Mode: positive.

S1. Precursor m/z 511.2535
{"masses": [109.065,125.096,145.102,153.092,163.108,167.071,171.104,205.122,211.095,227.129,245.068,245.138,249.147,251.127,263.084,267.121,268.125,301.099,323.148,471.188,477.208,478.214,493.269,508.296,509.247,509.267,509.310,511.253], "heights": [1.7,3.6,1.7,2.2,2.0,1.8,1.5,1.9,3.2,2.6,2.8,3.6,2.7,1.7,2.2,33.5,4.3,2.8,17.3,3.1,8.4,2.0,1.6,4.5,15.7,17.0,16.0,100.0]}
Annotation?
Ion formula probably C24H40NaO10+. RT = 323 s.
Peak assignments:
- 109.065 C7H9O+
- 125.096 C8H13O+
- 145.102 C11H13+
- 163.108 C9H16NaO+
- 167.071 C9H11O3+
- 205.122 C13H17O2+
- 227.129 C12H19O4+
- 245.138 C12H21O5+
- 511.253 C24H40NaO10+ (precursor)

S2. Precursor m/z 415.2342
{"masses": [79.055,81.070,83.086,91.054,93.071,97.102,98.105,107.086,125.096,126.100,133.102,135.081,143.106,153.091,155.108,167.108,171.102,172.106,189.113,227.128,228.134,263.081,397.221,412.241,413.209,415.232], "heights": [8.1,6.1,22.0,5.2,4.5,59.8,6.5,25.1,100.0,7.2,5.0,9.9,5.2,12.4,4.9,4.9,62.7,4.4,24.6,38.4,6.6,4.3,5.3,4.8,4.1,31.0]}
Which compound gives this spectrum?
Ion formula probably C21H35O8+. RT = 323 s.
Peak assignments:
- 79.055 C6H7+
- 81.070 C6H9+
- 83.086 C6H11+
- 91.054 C7H7+
- 93.071 C7H9+
- 97.102 C7H13+
- 107.086 C8H11+
- 125.096 C8H13O+
- 133.102 C10H13+
- 135.081 C9H11O+
- 143.106 C8H15O2+
- 153.091 C9H13O2+
- 155.108 C9H15O2+
- 167.108 C10H15O2+
- 171.102 C9H15O3+
- 189.113 C9H17O4+
- 227.128 C12H19O4+
- 397.221 C21H33O7+
- 415.232 C21H35O8+ (precursor)

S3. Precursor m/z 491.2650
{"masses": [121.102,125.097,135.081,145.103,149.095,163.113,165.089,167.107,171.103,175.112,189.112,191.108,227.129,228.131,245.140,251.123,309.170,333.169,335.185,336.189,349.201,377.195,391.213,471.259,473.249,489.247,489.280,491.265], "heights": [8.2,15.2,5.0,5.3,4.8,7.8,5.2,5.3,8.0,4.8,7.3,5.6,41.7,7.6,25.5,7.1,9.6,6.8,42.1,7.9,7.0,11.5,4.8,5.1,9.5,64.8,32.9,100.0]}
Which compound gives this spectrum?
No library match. No confident formula. Fragments with one fitting formula: 135.081 C9H11O+, 121.102 C9H13+. RT = 325 s

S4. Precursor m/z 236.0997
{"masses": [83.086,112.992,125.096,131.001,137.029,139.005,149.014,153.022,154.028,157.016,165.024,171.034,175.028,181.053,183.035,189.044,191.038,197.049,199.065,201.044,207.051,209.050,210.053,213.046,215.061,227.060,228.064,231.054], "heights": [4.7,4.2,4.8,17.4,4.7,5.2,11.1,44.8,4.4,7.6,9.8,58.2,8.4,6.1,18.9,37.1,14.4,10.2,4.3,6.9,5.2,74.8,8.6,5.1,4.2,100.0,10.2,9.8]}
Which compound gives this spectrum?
Likely calcium adduct ion: CaC8H22NO2S+. RT = 327 s

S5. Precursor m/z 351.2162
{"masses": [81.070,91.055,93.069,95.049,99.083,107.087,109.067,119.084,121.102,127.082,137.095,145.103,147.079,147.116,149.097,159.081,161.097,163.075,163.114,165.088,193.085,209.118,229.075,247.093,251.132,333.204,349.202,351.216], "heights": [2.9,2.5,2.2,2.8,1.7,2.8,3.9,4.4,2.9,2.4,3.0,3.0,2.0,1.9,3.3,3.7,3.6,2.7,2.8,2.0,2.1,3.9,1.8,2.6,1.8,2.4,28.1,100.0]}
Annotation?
Ion C20H31O5+, likely [M+H]+ of C20H30O5; structure open. RT = 330 s

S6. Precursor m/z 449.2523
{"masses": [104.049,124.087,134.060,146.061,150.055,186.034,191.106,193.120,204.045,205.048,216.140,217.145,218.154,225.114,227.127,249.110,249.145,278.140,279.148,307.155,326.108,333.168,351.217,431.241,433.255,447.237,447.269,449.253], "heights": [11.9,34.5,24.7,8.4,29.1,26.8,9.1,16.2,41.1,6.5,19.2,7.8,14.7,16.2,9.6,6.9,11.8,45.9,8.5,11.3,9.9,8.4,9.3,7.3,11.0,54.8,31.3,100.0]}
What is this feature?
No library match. No confident formula. Precursor loses H2O to 431.241. Fragments with one fitting formula: 104.049 C7H6N+. RT = 330 s

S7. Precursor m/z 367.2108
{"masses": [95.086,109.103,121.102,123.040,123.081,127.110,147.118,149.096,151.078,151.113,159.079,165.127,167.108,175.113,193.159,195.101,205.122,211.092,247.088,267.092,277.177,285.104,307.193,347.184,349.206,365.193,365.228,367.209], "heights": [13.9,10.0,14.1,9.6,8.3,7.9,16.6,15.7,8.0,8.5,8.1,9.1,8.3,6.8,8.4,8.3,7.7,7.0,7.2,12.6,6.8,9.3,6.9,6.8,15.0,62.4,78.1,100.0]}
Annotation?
Ion formula probably C20H31O6+. RT = 332 s

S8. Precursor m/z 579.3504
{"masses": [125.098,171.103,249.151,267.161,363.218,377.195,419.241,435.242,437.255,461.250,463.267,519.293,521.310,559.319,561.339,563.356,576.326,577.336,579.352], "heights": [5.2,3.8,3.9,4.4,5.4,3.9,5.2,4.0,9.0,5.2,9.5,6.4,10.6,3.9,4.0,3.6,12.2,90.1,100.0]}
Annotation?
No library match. Candidate ion formulas, none certain: C30H52NaO9+ (88% of fragment height). RT = 336 s

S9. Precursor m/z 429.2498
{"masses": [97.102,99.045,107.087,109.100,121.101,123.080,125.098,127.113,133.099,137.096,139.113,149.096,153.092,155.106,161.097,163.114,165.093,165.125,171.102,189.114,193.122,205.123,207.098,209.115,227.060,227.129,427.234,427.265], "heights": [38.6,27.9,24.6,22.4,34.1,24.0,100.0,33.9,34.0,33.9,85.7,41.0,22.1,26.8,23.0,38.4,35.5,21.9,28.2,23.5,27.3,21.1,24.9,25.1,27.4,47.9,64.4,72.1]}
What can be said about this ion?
Ion formula probably C22H37O8+. Another ion of the same compound would help confirm this. RT = 336 s.
Peak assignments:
- 97.102 C7H13+
- 99.045 C5H7O2+
- 107.087 C8H11+
- 109.100 C8H13+
- 121.101 C9H13+
- 123.080 C8H11O+
- 137.096 C9H13O+
- 139.113 C9H15O+
- 149.096 C10H13O+
- 153.092 C9H13O2+
- 155.106 C9H15O2+
- 161.097 C11H13O+
- 171.102 C9H15O3+
- 193.122 C12H17O2+
- 205.123 C13H17O2+
- 227.129 C12H19O4+

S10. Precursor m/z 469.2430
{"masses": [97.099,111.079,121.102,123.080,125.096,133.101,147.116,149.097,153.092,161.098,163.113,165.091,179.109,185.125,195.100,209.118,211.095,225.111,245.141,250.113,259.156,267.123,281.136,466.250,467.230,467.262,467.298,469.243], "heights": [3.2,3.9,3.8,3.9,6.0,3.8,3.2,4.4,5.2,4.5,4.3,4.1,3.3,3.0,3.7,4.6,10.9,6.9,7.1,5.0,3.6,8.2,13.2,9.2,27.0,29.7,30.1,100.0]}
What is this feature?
Ion formula C22H38NaO9+; adduct and structure open. RT = 338 s

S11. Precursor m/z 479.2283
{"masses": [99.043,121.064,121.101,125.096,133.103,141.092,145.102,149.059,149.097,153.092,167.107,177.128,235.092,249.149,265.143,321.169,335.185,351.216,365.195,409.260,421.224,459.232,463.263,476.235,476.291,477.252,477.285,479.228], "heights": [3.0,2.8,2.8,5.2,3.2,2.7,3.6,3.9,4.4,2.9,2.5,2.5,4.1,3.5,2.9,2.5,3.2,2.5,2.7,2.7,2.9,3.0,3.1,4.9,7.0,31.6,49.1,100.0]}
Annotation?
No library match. No confident formula. Fragments with one fitting formula: 145.102 C11H13+, 141.092 C8H13O2+, 121.101 C9H13+. RT = 339 s

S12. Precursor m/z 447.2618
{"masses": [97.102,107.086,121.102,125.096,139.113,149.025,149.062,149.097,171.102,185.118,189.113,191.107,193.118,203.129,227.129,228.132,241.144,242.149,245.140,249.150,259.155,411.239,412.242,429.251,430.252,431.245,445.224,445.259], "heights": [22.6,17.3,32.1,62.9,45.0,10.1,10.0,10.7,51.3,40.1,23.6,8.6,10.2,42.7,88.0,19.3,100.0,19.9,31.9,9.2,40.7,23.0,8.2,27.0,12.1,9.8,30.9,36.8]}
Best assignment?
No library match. Candidate ion formulas, none certain: C22H39O9+ (77% of fragment height). Precursor loses H2O to 429.251, 2 H2O to 411.239. Fragments with one fitting formula: 149.097 C10H13O+, 121.102 C9H13+, 107.086 C8H11+, 97.102 C7H13+. RT = 341 s

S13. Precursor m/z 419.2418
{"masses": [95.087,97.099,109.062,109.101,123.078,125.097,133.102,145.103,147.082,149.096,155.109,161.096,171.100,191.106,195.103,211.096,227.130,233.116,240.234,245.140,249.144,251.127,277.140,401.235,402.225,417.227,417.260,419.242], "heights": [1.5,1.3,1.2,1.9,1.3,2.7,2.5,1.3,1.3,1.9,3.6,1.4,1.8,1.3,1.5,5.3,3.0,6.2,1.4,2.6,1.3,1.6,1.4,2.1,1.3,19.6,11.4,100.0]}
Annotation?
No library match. No confident formula. Fragments with one fitting formula: 133.102 C10H13+, 125.097 C8H13O+, 109.101 C8H13+, 95.087 C7H11+. RT = 342 s

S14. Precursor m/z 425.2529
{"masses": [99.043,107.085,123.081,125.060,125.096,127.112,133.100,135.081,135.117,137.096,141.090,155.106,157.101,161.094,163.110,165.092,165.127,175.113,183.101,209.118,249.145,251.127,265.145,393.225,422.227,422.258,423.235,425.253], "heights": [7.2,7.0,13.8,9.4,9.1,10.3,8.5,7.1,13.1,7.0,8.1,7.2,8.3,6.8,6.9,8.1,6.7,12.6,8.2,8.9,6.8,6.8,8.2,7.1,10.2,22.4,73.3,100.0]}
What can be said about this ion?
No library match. No confident formula. Fragments with one fitting formula: 157.101 C12H13+, 135.117 C10H15+, 135.081 C9H11O+, 107.085 C8H11+. RT = 344 s

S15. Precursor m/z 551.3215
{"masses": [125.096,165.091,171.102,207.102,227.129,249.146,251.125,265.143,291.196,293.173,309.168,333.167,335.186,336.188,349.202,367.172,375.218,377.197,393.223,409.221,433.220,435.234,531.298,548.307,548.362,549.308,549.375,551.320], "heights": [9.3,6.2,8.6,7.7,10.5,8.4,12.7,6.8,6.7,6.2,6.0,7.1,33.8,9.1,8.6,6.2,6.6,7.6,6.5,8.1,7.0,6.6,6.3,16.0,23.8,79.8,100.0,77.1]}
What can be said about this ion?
Ion formula probably C28H48NaO9+. RT = 345 s

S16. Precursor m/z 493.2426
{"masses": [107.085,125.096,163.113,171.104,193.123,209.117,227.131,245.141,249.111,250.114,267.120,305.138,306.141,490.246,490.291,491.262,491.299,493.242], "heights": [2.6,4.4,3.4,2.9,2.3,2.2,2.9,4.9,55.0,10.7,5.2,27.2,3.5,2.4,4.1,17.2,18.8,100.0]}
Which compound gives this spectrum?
Ion C24H38NaO9+, likely [M+Na]+ of C24H38O9; structure open. RT = 348 s.
Peak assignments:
- 107.085 C8H11+
- 125.096 C8H13O+
- 193.123 C12H17O2+
- 209.117 C12H17O3+
- 305.138 C17H21O5+
- 493.242 C24H38NaO9+ (precursor)

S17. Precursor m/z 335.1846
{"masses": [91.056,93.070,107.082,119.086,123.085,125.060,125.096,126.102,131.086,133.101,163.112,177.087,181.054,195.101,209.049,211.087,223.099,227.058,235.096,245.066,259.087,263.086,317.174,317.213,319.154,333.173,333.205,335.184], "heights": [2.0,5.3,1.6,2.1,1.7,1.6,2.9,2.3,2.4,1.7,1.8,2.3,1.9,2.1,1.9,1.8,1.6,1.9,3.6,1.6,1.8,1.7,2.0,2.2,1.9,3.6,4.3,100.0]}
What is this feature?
Ion formula probably C19H27O5+. This spectrum alone may not be enough to confirm it. RT = 350 s

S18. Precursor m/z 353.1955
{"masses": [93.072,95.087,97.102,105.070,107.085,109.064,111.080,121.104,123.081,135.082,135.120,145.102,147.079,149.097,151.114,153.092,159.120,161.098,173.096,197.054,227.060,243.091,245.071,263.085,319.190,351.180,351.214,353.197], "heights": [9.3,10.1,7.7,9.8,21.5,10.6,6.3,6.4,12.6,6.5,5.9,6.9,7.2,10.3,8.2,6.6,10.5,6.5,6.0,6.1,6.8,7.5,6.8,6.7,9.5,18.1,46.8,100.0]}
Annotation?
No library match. No confident formula. Fragments with one fitting formula: 153.092 C9H13O2+, 149.097 C10H13O+, 145.102 C11H13+, 105.070 C8H9+, 97.102 C7H13+. RT = 351 s

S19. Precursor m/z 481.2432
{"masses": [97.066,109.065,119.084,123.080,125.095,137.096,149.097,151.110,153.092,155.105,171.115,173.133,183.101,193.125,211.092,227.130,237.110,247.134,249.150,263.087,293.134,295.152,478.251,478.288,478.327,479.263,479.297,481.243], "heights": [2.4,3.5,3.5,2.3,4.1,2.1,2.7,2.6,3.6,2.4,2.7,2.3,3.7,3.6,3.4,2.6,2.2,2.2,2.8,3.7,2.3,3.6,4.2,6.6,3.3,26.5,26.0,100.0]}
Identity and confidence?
Ion formula probably C25H37O9+. Another ion of the same compound would help confirm this. RT = 351 s

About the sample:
Species: Homo sapiens
Instrument: maXis
Study design: Untargeted metabolomics of human fecal and plasma samples, a subset of two larger datasets, matched between the two sample types.
Preparation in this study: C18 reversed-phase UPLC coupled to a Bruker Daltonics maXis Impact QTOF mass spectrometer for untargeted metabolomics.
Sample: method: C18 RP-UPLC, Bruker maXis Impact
Dataset: ONR Fecal match - ONR Plasma match
